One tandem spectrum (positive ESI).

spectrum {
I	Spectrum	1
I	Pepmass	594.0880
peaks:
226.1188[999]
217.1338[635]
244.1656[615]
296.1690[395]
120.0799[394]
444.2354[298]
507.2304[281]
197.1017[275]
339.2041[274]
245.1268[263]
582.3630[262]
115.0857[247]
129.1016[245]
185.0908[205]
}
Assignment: By mass alone: 120.0799 C8H10N+, 115.0857 C5H11N2O+. Often a marker: 120.0799 (phenylalanine immonium); isomers are possible. tR 4.0 min.

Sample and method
Sample origin: Homo sapiens
Instrument: maXis
Material: breast milk
Clinical group: healthy
Method: positive ESI, C18 RP-UPLC, maXis Impact, 10 uL injection
Extract: methanol-water (4:1)
Keywords: breast milk, GNPS, SEED CMI
Repository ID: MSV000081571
